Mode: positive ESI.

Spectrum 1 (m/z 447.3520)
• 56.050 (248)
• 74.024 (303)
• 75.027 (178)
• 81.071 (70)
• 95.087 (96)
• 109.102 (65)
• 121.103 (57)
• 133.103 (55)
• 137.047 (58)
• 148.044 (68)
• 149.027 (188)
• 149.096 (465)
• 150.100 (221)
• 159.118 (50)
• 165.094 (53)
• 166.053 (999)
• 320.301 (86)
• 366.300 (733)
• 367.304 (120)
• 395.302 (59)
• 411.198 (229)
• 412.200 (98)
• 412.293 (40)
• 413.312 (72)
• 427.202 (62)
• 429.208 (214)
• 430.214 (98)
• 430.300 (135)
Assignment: By mass alone: 95.087 C7H11+, 81.071 C6H9+, 74.024 C2H4NO2+, 56.050 C3H6N+. Formula: undetermined. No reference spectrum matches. tR 5.0 min.

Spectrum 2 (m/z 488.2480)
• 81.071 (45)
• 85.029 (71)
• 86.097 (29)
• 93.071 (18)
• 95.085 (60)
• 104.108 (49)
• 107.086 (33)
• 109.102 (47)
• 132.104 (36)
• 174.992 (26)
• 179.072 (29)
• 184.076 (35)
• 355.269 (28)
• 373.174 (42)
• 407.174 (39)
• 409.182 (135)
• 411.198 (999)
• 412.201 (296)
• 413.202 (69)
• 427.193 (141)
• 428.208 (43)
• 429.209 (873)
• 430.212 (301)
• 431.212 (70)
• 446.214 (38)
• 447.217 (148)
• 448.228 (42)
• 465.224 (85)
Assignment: Ion formula probably C23H38NO10+. This spectrum alone may not be enough to confirm it. tR 5.0 min.

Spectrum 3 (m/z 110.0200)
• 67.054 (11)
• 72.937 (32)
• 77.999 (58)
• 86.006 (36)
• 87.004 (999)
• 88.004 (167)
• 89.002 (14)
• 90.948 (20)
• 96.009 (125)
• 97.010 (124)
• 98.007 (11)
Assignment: Reads as magnesium adduct ion (MgC2H4N3O+). This scan alone may not settle the call. tR 5.1 min.

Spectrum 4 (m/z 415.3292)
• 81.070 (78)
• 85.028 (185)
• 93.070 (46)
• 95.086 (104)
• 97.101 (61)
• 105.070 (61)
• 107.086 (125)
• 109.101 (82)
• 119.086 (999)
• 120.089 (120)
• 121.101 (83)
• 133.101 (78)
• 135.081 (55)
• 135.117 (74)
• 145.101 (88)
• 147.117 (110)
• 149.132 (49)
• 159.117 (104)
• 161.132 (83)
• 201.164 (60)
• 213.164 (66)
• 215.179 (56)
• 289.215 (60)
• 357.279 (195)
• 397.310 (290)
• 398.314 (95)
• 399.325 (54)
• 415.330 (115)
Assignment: By mass alone: 161.132 C12H17+, 159.117 C12H15+, 147.117 C11H15+, 145.101 C11H13+, 135.117 C10H15+, 133.101 C10H13+, 121.101 C9H13+, 119.086 C9H11+, 109.101 C8H13+, 107.086 C8H11+, 105.070 C8H9+, 97.101 C7H13+, 95.086 C7H11+, 85.028 C4H5O2+, 81.070 C6H9+. Ranked ion formulas (unconfirmed): C26H43N2O2+ 0.09. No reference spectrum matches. tR 5.1 min.

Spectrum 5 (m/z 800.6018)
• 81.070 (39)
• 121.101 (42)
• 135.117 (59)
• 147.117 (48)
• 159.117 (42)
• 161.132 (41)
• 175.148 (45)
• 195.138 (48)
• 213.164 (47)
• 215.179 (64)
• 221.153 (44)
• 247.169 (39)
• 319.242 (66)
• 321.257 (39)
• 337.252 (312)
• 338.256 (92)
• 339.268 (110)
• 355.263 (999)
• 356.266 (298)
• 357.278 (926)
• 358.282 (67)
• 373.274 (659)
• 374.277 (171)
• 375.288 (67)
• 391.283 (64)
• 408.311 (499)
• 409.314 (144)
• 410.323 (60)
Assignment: Ion formula probably C48H82NO8+. This ion alone may not settle the call. tR 5.1 min.
Assigned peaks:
m/z 121.101 C9H13+
m/z 135.117 C10H15+
m/z 147.117 C11H15+
m/z 159.117 C12H15+
m/z 161.132 C12H17+
m/z 175.148 C13H19+
m/z 195.138 C12H19O2+
m/z 213.164 C16H21+
m/z 215.179 C16H23+
m/z 221.153 C14H21O2+
m/z 319.242 C24H31+
m/z 337.252 C24H33O+
m/z 339.268 C24H35O+
m/z 355.263 C24H35O2+
m/z 357.278 C24H37O2+
m/z 373.274 C24H37O3+
m/z 375.288 C24H39O3+
m/z 391.283 C24H39O4+
m/z 408.311 C24H42NO4+

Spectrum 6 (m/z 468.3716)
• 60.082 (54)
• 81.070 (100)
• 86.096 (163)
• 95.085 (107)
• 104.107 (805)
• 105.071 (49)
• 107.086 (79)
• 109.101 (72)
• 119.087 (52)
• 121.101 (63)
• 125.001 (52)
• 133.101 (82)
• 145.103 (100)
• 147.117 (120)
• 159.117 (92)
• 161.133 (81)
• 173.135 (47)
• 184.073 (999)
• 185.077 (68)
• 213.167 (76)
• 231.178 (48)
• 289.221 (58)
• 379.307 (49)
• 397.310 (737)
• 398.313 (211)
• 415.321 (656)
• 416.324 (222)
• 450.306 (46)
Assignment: By mass alone: 161.133 C12H17+, 159.117 C12H15+, 147.117 C11H15+, 133.101 C10H13+, 121.101 C9H13+, 109.101 C8H13+, 107.086 C8H11+, 104.107 C5H14NO+, 95.085 C7H11+, 86.096 C5H12N+, 81.070 C6H9+, 60.082 C3H10N+. Often a marker: 104.107 (choline); isomers are possible. Formula: undetermined. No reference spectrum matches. tR 5.1 min.

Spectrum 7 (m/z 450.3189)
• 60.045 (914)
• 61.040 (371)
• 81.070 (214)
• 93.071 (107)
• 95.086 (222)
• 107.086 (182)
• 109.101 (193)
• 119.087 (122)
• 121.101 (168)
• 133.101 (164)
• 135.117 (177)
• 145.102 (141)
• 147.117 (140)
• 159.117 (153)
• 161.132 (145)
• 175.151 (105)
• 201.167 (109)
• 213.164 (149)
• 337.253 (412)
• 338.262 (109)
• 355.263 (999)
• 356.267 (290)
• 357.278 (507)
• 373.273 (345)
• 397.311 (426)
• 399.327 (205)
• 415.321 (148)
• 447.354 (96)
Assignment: Ion formula probably C26H44NO5+. Likely class: Steroids and steroid derivatives. tR 5.1 min.
Assigned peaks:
m/z 81.070 C6H9+
m/z 93.071 C7H9+
m/z 95.086 C7H11+
m/z 107.086 C8H11+
m/z 109.101 C8H13+
m/z 121.101 C9H13+
m/z 133.101 C10H13+
m/z 135.117 C10H15+
m/z 145.102 C11H13+
m/z 147.117 C11H15+
m/z 159.117 C12H15+
m/z 161.132 C12H17+
m/z 213.164 C16H21+
m/z 337.253 C24H33O+
m/z 338.262 C24H34O+•
m/z 355.263 C24H35O2+ (C2H9NO3 lost)
m/z 357.278 C24H37O2+ (C2H7NO3 lost)
m/z 373.273 C24H37O3+ (C2H7NO2 lost)

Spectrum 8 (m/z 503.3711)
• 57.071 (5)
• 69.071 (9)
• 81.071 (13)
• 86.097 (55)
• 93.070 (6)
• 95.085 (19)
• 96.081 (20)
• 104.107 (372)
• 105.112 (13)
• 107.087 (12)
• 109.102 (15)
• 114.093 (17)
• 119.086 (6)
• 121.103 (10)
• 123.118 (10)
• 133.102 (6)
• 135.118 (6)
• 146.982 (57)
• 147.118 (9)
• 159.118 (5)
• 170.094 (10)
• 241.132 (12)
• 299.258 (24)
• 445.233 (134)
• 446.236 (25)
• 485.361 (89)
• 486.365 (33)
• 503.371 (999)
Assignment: Losses from the precursor: H2O to 485.361. By mass alone: 104.107 C5H14NO+, 96.081 C6H10N+, 95.085 C7H11+, 86.097 C5H12N+. Often a marker: 104.107 (choline); isomers are possible. Formula: undetermined. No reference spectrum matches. tR 5.1 min.

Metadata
Species: Mus musculus
Mass spectrometer: Q-Exactive
Preparation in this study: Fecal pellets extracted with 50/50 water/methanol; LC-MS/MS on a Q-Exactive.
Medium: high-fat diet
Material: feces
Treatment: room air control
Latitude and longitude as deposited: 32.84 N, 117.26 W
Extract: 50/50 water/methanol
Setting: On counter
Time: collection 8
Genotype: LDLR knockout
Dose: 4 weeks
Cage: 12
Title: Mouse Fecal Metabolites
Tags: Mouse, Fecal, Feces
Accession: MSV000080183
